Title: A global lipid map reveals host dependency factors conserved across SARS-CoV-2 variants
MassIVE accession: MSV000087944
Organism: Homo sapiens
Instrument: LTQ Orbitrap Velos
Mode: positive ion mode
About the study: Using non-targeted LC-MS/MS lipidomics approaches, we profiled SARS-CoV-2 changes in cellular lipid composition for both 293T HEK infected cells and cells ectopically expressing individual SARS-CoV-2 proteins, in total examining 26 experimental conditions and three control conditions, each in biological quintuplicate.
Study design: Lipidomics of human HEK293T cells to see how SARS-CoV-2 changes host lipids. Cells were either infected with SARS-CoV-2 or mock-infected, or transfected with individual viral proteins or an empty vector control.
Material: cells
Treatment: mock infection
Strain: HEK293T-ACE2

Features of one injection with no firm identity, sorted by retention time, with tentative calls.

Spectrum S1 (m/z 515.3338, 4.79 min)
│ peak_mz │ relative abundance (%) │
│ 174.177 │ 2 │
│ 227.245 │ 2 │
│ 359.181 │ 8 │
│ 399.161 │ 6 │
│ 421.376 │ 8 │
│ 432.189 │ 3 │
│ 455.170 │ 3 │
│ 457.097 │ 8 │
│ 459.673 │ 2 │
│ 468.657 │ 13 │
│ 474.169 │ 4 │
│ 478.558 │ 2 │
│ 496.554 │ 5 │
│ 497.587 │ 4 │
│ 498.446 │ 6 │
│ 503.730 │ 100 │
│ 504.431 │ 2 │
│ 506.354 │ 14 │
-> Ion formula C26H47N2O8+; adduct and structure open. Another ion of the same compound would help confirm this. Some main peaks are unassigned, so the spectrum may be mixed.

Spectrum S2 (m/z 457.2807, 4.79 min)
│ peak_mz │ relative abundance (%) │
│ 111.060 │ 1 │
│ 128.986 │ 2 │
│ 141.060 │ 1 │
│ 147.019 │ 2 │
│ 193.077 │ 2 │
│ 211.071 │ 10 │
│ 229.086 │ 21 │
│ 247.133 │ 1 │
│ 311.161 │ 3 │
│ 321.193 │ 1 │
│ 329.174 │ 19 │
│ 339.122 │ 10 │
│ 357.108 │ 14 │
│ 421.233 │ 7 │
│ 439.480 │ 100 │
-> Tentative composition C24H41O8+. This scan alone may not settle the call. Some main peaks are unassigned, so the spectrum may be mixed.

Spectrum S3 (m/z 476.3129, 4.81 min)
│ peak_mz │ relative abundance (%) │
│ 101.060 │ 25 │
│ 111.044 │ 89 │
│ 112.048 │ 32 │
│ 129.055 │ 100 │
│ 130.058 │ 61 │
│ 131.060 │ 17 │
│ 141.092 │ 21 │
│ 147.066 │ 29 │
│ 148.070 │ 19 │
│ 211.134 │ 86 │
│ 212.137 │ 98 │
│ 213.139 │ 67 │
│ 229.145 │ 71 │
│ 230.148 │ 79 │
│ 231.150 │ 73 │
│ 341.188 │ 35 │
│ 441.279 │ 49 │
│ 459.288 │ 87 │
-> Tentative composition C24H44NO8+. What was isolated is the M+2 isotope of that ion.

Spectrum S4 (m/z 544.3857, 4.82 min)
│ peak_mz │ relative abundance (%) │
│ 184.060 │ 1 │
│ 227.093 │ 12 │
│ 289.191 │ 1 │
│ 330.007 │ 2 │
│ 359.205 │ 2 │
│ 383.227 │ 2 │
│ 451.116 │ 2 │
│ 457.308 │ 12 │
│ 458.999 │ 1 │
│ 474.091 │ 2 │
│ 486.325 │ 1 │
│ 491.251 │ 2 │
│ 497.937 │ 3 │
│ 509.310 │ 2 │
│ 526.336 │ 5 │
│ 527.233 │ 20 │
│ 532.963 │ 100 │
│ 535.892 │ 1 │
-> Tentative composition C29H54NO8+. This scan alone may not settle the call. Some main peaks are unassigned, so the spectrum may be mixed.

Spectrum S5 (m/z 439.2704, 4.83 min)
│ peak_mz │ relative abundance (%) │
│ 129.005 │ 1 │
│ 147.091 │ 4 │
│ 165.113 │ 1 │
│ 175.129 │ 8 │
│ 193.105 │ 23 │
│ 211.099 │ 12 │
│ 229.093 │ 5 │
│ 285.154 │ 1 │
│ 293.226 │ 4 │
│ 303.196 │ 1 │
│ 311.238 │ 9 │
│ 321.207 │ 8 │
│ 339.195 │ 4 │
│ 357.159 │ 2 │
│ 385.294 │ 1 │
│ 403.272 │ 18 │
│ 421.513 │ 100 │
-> Ion formula C24H39O7+; adduct and structure open. This scan alone may not settle the call. Some main peaks are unassigned, so the spectrum may be mixed.

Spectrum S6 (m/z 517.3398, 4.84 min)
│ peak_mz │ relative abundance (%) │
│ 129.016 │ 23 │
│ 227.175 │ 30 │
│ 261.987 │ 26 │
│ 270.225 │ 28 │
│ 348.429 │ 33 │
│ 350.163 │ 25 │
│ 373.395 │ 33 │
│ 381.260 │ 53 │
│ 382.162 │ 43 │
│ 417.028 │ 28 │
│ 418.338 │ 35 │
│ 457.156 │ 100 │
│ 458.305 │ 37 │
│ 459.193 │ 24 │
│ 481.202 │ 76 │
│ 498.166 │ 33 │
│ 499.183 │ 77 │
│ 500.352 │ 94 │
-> Tentative composition C28H45N4O5+. This scan alone may not settle the call. Some main peaks are unassigned, so the spectrum may be mixed.

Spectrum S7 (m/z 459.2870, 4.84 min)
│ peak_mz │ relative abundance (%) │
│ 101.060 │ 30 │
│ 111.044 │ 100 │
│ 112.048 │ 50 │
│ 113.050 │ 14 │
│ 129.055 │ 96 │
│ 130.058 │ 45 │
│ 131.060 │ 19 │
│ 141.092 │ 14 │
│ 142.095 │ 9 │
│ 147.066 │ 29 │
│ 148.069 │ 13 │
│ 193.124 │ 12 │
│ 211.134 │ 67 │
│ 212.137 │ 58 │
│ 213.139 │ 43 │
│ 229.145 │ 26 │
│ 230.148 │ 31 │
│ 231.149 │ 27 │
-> Tentative composition C24H41O8+. What was isolated is the M+2 isotope of that ion.

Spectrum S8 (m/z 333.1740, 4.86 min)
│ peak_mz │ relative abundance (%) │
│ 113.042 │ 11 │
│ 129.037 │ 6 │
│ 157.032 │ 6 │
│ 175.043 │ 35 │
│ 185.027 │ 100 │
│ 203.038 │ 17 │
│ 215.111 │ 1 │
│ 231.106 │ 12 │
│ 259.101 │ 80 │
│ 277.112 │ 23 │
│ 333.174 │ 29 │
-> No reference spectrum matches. Tentative formulas, best first: C16H29O5S+ (score 0.16, explains 79%). Precursor loses C4H8 to 277.112.
